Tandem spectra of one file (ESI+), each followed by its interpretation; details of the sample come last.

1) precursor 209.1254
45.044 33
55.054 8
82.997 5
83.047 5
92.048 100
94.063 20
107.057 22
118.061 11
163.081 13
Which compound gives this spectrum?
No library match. Candidate ion formulas, none certain: C11H17N2O2+ (59% of fragment height). Mass differences fit C3H9NO2 to 118.061. Fragments with one fitting formula: 55.054 C4H7+. RT = 397 s

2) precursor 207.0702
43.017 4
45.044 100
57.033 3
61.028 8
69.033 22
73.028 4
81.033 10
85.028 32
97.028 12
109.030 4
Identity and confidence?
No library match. Candidate ion formulas, none certain: C5H11N4O5+ (94% of fragment height). Fragments with one fitting formula: 61.028 C2H5O2+. RT = 398 s

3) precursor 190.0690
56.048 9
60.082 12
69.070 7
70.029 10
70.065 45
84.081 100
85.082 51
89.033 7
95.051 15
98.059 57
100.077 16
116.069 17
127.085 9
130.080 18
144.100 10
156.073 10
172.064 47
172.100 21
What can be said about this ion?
Ion formula probably C7H12NO5+. This ion alone may not settle the call. Confidence 0.82. RT = 399 s.
Peak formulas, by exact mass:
m/z 116.069 C5H10NO2+
m/z 100.077 C5H10NO+
m/z 98.059 C5H8NO+
m/z 84.081 C5H10N+
m/z 70.065 C4H8N+
m/z 70.029 C3H4NO+
m/z 69.070 C5H9+
m/z 60.082 C3H10N+
m/z 56.048 C3H6N+

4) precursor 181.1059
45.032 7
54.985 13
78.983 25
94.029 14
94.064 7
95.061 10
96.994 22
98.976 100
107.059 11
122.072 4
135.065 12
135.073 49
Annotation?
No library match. No formula scored well. Mass differences fit C2H6O to 135.065. Fragments with one fitting formula: 45.032 C2H5O+. RT = 400 s

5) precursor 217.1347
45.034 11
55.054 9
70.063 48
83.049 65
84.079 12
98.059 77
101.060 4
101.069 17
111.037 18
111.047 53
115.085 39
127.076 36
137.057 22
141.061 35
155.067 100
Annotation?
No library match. No formula scored well. Fragments with one fitting formula: 115.085 C5H11N2O+, 101.069 C4H9N2O+, 84.079 C5H10N+, 70.063 C4H8N+, 55.054 C4H7+, 45.034 C2H5O+. Commonly read as 70.063 (proline immonium), though other structures fit. RT = 401 s

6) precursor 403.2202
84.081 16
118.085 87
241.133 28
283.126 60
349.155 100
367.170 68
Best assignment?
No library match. No formula scored well. Fragments with one fitting formula: 118.085 C5H12NO2+, 84.081 C5H10N+. Commonly read as 84.081 (lysine or pipecolate immonium), though other structures fit. RT = 402 s

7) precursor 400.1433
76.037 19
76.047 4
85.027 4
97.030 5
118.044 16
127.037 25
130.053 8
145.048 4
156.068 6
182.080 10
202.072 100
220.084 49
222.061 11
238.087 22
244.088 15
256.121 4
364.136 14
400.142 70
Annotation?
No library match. No formula scored well. Mass differences fit C6H12O6 to 220.084, C12H20O10 to 76.037. RT = 402 s

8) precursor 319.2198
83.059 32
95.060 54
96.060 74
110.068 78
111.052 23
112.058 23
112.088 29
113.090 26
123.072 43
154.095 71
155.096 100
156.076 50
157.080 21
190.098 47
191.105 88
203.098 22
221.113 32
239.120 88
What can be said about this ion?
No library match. No formula scored well. RT = 403 s

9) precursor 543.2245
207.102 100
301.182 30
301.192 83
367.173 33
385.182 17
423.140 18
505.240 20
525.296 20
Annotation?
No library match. Candidate ion formulas, none certain: C29H35O10+ (81% of fragment height). RT = 403 s

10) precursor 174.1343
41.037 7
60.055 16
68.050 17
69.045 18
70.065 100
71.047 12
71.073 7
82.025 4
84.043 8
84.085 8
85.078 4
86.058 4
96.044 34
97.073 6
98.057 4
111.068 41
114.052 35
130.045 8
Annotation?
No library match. Candidate ion formulas, none certain: C6H16N5O+ (86% of fragment height). Fragments with one fitting formula: 69.045 C3H5N2+. RT = 406 s

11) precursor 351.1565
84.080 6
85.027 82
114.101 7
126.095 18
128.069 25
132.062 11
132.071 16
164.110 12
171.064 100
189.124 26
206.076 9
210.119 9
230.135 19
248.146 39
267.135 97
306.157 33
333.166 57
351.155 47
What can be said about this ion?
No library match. Candidate ion formulas, none certain: C14H27N2O6S+ (83% of fragment height). Fragments with one fitting formula: 84.080 C5H10N+. RT = 407 s

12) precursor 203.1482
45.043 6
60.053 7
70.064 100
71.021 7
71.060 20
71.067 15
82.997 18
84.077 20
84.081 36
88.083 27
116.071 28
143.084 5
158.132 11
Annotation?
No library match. No formula scored well. Fragments with one fitting formula: 116.071 C5H10NO2+, 71.060 C3H7N2+, 70.064 C4H8N+. Commonly read as 70.064 (proline immonium), though other structures fit. RT = 408 s

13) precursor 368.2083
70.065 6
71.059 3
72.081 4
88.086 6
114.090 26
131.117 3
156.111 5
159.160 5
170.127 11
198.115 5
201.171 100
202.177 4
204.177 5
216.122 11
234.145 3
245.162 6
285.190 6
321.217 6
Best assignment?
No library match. No formula scored well. Fragments with one fitting formula: 88.086 C3H10N3+, 70.065 C4H8N+. RT = 408 s

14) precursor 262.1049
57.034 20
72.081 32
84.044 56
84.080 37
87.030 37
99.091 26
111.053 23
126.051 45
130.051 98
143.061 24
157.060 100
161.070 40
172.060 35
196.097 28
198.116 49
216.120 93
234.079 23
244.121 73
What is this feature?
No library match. No formula scored well. Fragments with one fitting formula: 99.091 C5H11N2+, 84.080 C5H10N+, 72.081 C4H10N+, 57.034 C3H5O+. Commonly read as 84.080 (lysine or pipecolate immonium), though other structures fit. RT = 409 s

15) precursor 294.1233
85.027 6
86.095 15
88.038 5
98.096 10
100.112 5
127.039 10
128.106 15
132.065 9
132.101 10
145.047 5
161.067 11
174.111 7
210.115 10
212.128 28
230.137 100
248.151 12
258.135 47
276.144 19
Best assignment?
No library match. No formula scored well. Fragments with one fitting formula: 98.096 C6H12N+, 88.038 C3H6NO2+, 86.095 C5H12N+. Commonly read as 86.095 (leucine or isoleucine immonium), though other structures fit. RT = 409 s

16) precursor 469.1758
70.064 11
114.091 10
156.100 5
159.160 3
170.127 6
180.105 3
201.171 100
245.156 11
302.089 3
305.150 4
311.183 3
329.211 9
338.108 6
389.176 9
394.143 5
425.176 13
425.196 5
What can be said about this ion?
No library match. Candidate ion formulas, none certain: C25H29N2O5S+ (93% of fragment height). Fragments with one fitting formula: 70.064 C4H8N+. RT = 409 s

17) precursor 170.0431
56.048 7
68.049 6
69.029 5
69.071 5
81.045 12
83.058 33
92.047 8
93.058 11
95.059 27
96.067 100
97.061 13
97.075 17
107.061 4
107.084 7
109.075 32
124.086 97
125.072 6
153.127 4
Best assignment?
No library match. No formula scored well. Fragments with one fitting formula: 56.048 C3H6N+. RT = 410 s

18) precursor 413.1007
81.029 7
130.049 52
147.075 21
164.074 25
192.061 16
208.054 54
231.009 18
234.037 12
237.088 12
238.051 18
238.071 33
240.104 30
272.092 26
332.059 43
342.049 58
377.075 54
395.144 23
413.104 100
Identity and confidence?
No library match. Candidate ion formulas, none certain: C17H21N2O8S+ (95% of fragment height). RT = 410 s

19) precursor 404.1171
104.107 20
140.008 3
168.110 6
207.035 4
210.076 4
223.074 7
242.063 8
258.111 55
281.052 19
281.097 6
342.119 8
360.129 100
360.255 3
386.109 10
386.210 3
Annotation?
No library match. No formula scored well. Mass differences fit H2O to 386.109, CO2 to 360.129. Fragments with one fitting formula: 104.107 C5H14NO+. Commonly read as 104.107 (choline), though other structures fit. RT = 411 s

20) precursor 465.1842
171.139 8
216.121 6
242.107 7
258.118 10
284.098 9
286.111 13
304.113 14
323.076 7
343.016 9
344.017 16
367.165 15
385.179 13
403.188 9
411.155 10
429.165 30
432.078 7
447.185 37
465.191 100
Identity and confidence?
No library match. No formula scored well. Mass differences fit 2 H2O to 429.165, 3 H2O to 411.155. Fragments with one fitting formula: 171.139 C10H19O2+. RT = 411 s

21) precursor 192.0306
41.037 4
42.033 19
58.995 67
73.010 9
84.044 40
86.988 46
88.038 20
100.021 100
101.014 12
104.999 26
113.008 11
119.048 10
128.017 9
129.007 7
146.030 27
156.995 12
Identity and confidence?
Tentatively 2-methyl-1,3-thiazolidine-2,4-dicarboxylic acid, CC1(C(=O)O)NC(C(=O)O)CS1 (C6H9NO4S, [M+H]+). Class: Carboxylic acids and derivatives. Confidence 0.57. RT = 412 s.
Peak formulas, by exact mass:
m/z 156.995 C6H5O3S+
m/z 128.017 C5H6NOS+
m/z 104.999 C3H5O2S+
m/z 100.021 C4H6NS+
m/z 88.038 C3H6NO2+
m/z 86.988 C3H3OS+
m/z 84.044 C4H6NO+
m/z 73.010 C3H5S+
m/z 58.995 C2H3S+
m/z 42.033 C2H4N+
Chance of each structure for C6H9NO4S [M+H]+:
2-methyl-1,3-thiazolidine-2,4-dicarboxylic acid, CC1(C(=O)O)NC(C(=O)O)CS1, p=0.57
2-(carboxymethyl)-1,3-thiazolidine-4-carboxylic acid, O=C(O)CC1NC(C(=O)O)CS1, p=0.06
thiomorpholine-3,5-dicarboxylic acid, O=C(O)C1CSCC(C(=O)O)N1, p=0.06
thiomorpholine-2,5-dicarboxylic acid, O=C(O)C1CSC(C(=O)O)CN1, p=0.05
2-methyl-1,3-thiazolidine-2,5-dicarboxylic acid, CC1(C(=O)O)NCC(C(=O)O)S1, p=0.04
other, p=0.22

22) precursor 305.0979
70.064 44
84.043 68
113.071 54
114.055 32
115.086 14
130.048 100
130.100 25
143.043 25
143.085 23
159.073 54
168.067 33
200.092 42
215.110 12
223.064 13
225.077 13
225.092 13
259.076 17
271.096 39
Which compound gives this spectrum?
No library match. No formula scored well. Fragments with one fitting formula: 143.043 C5H7N2O3+, 115.086 C5H11N2O+, 70.064 C4H8N+. Commonly read as 70.064 (proline immonium), though other structures fit. RT = 412 s

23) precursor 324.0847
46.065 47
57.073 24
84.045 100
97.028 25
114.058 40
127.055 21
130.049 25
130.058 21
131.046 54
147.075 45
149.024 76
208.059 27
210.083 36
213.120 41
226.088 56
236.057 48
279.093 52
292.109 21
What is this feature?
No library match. No formula scored well. Fragments with one fitting formula: 84.045 C4H6NO+, 46.065 C2H8N+. Commonly read as 84.045 (glutamate or glutamine fragment), though other structures fit. RT = 412 s

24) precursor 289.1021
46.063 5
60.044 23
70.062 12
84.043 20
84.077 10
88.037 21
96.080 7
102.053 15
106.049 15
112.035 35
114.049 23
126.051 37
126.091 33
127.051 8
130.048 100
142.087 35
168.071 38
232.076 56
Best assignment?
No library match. No formula scored well. Fragments with one fitting formula: 88.037 C3H6NO2+, 60.044 C2H6NO+. RT = 412 s

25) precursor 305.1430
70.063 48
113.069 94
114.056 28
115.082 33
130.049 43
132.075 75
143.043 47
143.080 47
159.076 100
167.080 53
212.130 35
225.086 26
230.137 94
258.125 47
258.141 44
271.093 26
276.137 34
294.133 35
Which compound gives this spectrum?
Likely formula C11H20N4O6 ([M+H]+, ion C11H21N4O6+). Confidence 0.74. RT = 413 s.
Peak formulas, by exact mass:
m/z 225.086 C10H13N2O4+
m/z 167.080 C8H11N2O2+
m/z 159.076 C6H11N2O3+
m/z 143.080 C6H11N2O2+
m/z 143.043 C5H7N2O3+
m/z 132.075 C4H10N3O2+
m/z 130.049 C5H8NO3+
m/z 114.056 C5H8NO2+
m/z 113.069 C5H9N2O+
Chance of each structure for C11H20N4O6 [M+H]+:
gamma-glutamylcitrulline, NC(=O)NCCCC(NC(=O)CCC(N)C(=O)O)C(=O)O, p=0.47
other, p=0.53

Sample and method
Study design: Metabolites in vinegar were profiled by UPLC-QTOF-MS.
Preparation in this study: UPLC-QTOF-MS of vinegar, positive mode.
Sample: run type: pooled QC; method: positive mode UPLC-QTOF
Dataset: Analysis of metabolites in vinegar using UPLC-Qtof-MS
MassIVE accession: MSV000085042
